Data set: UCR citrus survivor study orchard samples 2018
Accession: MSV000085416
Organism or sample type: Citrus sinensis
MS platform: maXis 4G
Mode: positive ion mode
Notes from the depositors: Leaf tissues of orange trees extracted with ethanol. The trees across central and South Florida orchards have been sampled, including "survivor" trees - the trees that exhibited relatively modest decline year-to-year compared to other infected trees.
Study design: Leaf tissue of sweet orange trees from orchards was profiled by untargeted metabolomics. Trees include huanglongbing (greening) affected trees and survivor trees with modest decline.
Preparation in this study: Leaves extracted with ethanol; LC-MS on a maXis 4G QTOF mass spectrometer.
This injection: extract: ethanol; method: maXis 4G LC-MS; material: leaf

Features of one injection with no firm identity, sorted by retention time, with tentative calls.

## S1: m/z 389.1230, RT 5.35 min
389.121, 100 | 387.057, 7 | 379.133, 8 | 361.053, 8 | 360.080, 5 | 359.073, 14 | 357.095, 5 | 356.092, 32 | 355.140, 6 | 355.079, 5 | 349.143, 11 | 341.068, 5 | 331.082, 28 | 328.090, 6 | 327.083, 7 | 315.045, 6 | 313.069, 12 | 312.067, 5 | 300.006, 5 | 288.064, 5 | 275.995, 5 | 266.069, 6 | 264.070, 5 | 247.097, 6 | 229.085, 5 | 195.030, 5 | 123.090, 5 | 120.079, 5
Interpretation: Ion formula probably C20H21O8+.

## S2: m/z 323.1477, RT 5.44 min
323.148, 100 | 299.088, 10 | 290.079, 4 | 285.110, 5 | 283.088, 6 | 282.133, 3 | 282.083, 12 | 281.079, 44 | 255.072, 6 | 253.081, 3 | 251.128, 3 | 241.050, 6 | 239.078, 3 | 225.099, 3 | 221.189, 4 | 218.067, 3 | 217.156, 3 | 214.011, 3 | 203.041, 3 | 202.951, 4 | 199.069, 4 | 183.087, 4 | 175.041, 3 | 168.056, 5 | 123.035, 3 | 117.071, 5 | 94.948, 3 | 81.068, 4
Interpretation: Ion formula probably C15H24NaO6+. Another ion of the same compound would help confirm this.

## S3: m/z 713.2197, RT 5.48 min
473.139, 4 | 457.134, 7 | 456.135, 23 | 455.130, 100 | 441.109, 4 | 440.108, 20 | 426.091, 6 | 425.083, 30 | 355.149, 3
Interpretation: Formula candidates: C34H37N2O15+, score 0.29. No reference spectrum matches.

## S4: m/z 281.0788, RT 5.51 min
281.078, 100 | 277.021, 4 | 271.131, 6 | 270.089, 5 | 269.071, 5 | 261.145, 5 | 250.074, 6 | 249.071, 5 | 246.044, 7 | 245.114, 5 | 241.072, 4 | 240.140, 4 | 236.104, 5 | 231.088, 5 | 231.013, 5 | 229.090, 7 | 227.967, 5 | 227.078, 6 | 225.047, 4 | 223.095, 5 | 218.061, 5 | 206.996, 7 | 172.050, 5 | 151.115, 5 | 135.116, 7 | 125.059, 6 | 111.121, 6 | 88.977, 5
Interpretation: No formula scored well. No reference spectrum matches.

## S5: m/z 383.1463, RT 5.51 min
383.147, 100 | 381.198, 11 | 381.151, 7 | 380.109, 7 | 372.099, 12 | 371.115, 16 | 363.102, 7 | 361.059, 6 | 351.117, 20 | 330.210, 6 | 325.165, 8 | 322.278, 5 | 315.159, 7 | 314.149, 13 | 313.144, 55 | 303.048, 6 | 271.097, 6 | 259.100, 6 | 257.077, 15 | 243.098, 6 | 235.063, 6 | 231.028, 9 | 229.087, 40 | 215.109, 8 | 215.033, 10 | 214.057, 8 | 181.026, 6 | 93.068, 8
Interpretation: Ion formula probably C20H24NaO6+.

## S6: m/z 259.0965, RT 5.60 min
259.097, 100 <C15H15O4+ (precursor)> | 244.074, 5 | 243.102, 1 | 243.066, 2 | 231.102, 1 | 231.063, 1 | 230.054, 5 | 229.085, 2 <C14H13O3+ (CH2O lost)> | 229.050, 30 <C13H9O4+ (C2H6 lost)> | 228.077, 2 | 227.070, 12 <C14H11O3+ (CH4O lost)> | 226.059, 1 | 217.086, 1 <C13H13O3+ (C2H2O lost)> | 217.048, 6 <C12H9O4+ (C3H6 lost)> | 216.041, 1 | 213.056, 4 | 205.048, 7 | 203.072, 1 | 203.033, 1 | 202.085, 1 | 202.025, 2 | 201.055, 7 <C12H9O3+ (C3H6O lost)> | 190.057, 1 | 189.053, 6 | 188.045, 1 | 177.051, 1 | 161.058, 1 | 146.033, 1
Interpretation: Ion C15H15O4+, likely [M+H]+ of C15H14O4; structure open. Class: Coumarins and derivatives.
Ranked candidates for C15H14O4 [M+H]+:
- Xanthoxyletin, COc1c2c(cc3oc(=O)ccc13)OC(C)(C)C=C2 0.24
- 5-Methoxyseselin, COc1cc2c(c3oc(=O)ccc13)C=CC(C)(C)O2 0.07
- none of these 0.69

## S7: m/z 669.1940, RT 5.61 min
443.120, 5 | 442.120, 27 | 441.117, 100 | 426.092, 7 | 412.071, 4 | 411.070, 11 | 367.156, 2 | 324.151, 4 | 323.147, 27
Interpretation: Ion formula probably C34H33N6O5S2+. A better scan would help confirm this.

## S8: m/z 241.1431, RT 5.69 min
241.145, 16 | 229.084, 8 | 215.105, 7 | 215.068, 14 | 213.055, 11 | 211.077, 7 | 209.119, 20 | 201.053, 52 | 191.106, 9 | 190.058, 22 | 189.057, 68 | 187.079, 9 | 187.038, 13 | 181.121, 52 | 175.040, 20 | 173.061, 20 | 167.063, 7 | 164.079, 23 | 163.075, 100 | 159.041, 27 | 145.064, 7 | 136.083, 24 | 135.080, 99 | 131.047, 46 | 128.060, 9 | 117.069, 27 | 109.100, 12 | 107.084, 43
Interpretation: Ion formula probably C13H21O4+. A better scan would help confirm this.

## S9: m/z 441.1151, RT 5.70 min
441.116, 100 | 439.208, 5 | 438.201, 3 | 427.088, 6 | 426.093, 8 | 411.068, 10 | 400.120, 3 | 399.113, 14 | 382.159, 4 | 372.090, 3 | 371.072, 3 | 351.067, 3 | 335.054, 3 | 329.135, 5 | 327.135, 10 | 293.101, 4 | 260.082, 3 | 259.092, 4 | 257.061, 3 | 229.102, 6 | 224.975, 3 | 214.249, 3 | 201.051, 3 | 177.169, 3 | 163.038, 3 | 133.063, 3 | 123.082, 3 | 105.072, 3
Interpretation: Ion formula probably C21H22NaO9+.

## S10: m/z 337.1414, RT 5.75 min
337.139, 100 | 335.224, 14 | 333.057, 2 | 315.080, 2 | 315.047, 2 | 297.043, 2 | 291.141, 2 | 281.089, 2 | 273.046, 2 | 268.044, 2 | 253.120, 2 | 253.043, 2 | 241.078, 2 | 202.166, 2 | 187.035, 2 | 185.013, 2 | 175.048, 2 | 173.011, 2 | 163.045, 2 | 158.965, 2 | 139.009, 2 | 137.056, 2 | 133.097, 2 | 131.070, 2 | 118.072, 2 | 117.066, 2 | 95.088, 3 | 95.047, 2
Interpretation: Ion formula probably C19H22NaO4+. A better scan would help confirm this.

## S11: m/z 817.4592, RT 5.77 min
817.458, 100 <C41H62N8NaO8+ (precursor)> | 815.387, 1 | 791.482, 1 | 790.467, 4 | 789.468, 7 | 703.437, 1 | 677.384, 2 | 676.380, 6 | 666.907, 2 | 661.381, 1 | 599.269, 1 | 565.282, 1 | 564.308, 2 | 563.293, 7 | 562.320, 1 | 482.281, 1 | 478.225, 1 | 450.209, 2 | 449.252, 2 | 448.296, 1 | 417.210, 1 | 395.156, 2 | 393.194, 1 | 379.168, 1 | 336.169, 2 | 335.199, 1 | 323.142, 2 | 278.188, 1 <C18H25NNa+>
Interpretation: Composition C41H62N8NaO8+; not identified further. Class: Carboxylic acids and derivatives. Another ion of the same compound would help confirm this.

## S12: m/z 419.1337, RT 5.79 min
419.133, 100 <C21H23O9+ (precursor)> | 417.285, 2 | 417.215, 42 | 405.107, 2 | 404.111, 11 <C20H20O9+•> | 403.223, 3 | 390.090, 16 | 389.086, 67 <C19H17O9+ (C2H6 lost)> | 386.101, 5 | 374.060, 4 | 371.080, 3 | 361.089, 13 | 347.069, 3 | 346.675, 3 | 346.067, 9 <C17H14O8+•> | 344.083, 2 | 343.086, 3 | 331.043, 2 | 329.064, 3 | 328.057, 11 <C17H12O7+•> | 315.088, 2 | 315.047, 2 | 228.074, 2 | 216.074, 2 | 214.057, 2 | 203.079, 2 | 182.091, 2 | 165.056, 4
Interpretation: Tentatively COc1ccc(-c2oc3c(OC)c(OC)c(OC)c(O)c3c(=O)c2OC)cc1OC or a related isomer (C21H22O9, [M+H]+).
Ranked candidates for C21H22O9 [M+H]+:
- COc1ccc(-c2oc3c(OC)c(OC)c(OC)c(O)c3c(=O)c2OC)cc1OC 0.17
- Natsudaidain, COc1ccc(-c2oc3c(OC)c(OC)c(OC)c(OC)c3c(=O)c2O)cc1OC 0.05
- none of these 0.78

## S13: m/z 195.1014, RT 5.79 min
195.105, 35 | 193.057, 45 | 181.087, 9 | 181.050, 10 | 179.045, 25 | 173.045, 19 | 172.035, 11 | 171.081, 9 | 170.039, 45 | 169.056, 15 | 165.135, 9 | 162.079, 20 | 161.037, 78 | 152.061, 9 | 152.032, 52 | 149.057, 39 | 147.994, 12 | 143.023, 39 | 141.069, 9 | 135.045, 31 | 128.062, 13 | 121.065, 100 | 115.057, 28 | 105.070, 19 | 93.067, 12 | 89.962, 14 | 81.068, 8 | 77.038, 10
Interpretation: Composition C11H15O3+; not identified further. A better scan would help confirm this. Some main peaks are unassigned, so the spectrum may be mixed.

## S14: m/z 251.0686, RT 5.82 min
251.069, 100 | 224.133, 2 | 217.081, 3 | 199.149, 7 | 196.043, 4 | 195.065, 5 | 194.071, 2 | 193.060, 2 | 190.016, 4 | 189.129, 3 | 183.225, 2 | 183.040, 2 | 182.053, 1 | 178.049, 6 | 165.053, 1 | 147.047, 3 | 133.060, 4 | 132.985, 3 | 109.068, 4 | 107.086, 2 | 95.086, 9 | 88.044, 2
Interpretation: Composition C14H12NaO3+; not identified further. Another ion of the same compound would help confirm this.

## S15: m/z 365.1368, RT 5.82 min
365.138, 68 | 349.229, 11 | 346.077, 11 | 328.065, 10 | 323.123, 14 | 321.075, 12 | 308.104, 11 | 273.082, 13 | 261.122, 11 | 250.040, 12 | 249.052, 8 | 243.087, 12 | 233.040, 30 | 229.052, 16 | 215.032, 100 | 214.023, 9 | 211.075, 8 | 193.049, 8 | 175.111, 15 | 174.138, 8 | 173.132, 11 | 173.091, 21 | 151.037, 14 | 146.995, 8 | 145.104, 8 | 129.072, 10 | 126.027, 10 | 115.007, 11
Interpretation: Fragments with one fitting formula: 173.132 C13H17+, 173.091 C7H13N2O3+. No formula scored well. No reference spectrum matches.

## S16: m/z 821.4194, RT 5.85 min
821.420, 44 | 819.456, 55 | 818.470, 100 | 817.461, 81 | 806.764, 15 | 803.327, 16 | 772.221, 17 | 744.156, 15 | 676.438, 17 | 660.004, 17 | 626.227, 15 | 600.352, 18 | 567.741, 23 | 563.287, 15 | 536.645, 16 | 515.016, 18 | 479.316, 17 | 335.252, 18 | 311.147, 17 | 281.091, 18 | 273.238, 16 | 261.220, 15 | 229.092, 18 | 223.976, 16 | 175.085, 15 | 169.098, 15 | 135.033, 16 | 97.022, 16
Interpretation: Ion formula probably C39H65O18+. A better scan would help confirm this. Some main peaks are unassigned, so the spectrum may be mixed.

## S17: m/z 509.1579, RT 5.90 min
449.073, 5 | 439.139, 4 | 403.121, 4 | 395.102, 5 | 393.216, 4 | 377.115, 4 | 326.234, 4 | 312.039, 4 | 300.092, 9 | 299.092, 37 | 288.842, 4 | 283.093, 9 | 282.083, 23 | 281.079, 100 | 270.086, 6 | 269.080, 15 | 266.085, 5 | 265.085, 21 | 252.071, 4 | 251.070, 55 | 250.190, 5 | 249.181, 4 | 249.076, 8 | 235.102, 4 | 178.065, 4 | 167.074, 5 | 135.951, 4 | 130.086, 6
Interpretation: Reads as metal adduct ion.

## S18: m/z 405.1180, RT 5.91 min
405.118, 100 <C20H21O9+ (precursor)> | 403.136, 2 | 391.092, 1 | 390.093, 8 <C19H18O9+•> | 389.087, 1 <C19H17O9+ (CH4 lost)> | 377.078, 2 | 376.076, 5 | 375.071, 24 <C18H15O9+ (C2H6 lost)> | 372.083, 2 | 371.103, 2 | 359.042, 2 | 358.066, 3 | 357.061, 7 <C18H13O8+ (C2H8O lost)> | 348.079, 4 | 347.076, 17 <C17H15O8+ (C3H6O lost)> | 333.058, 2 | 332.051, 8 <C16H12O8+•> | 331.045, 1 <C16H11O8+ (C4H10O lost)> | 318.033, 1 | 317.028, 6 <C15H9O8+ (C5H12O lost)> | 314.039, 1 | 313.068, 1 | 304.053, 1 | 289.035, 1 <C14H9O7+ (C6H12O2 lost)> | 266.067, 1 | 229.085, 1 <C14H13O3+ (C6H8O6 lost)> | 205.048, 1 | 165.053, 1
Interpretation: Tentatively 5,7-Dihydroxy-3,6,8,3',4'-pentamethoxyflavone, COc1ccc(-c2oc3c(OC)c(O)c(OC)c(O)c3c(=O)c2OC)cc1OC or a related isomer (C20H20O9, [M+H]+). Class: Flavonoids.
Ranked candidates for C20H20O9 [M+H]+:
- COc1ccc(-c2oc3c(OC)c(OC)c(O)c(O)c3c(=O)c2OC)cc1OC 0.16
- 5,7-Dihydroxy-3,6,8,3',4'-pentamethoxyflavone, COc1ccc(-c2oc3c(OC)c(O)c(OC)c(O)c3c(=O)c2OC)cc1OC 0.11
- 3,5-dihydroxy-6,7,8,3',4'-pentamethoxyflavone, COc1ccc(-c2oc3c(OC)c(OC)c(OC)c(O)c3c(=O)c2O)cc1OC 0.04
- none of these 0.69

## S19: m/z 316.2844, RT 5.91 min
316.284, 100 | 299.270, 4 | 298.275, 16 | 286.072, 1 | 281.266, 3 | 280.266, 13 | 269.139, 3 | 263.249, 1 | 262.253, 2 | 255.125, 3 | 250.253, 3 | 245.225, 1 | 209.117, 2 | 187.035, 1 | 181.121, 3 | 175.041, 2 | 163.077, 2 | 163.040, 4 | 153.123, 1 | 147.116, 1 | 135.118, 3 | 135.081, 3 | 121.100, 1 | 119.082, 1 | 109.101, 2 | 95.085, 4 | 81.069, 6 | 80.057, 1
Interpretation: Composition C18H38NO3+; not identified further.
